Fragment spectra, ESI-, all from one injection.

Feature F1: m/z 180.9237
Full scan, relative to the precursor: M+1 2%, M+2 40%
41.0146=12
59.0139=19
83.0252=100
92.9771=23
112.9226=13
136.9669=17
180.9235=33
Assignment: Unknown. RT = 2.2 min Energy setting: 77.

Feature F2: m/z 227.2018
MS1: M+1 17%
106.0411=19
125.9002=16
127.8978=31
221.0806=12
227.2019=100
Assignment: Composition C14H27O2-; not identified further. A better scan would help confirm this. RT = 2.2 min Energy setting: 77.

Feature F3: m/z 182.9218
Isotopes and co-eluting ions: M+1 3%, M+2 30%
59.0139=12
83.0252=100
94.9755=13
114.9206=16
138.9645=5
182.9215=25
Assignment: No confident match or formula. RT = 2.2 min Energy setting: 77.

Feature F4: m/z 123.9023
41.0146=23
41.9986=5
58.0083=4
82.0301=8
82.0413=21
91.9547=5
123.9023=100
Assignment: No confident match or formula. RT = 2.2 min Energy setting: 77.

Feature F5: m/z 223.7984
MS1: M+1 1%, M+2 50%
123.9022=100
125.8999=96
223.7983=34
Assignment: Likely inorganic or metal-containing ion. A better scan would help confirm this. RT = 2.2 min Energy setting: 77.

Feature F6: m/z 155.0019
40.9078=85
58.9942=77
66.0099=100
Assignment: Ion formula probably C3H7O5S-. A better scan would help confirm this. RT = 2.2 min Energy setting: 77.

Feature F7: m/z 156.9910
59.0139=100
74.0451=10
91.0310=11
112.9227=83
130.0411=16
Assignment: Losses from the precursor: H3PO4 to 59.0139. The spectrum may be mixed. RT = 2.2 min Energy setting: 77.

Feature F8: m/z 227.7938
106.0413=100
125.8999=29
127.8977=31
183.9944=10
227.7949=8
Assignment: Likely inorganic or metal-containing ion. The spectrum may be mixed. RT = 2.2 min Energy setting: 77.

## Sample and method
Mass spectrometer: Thermo Orbitrap Exploris 240
Sample: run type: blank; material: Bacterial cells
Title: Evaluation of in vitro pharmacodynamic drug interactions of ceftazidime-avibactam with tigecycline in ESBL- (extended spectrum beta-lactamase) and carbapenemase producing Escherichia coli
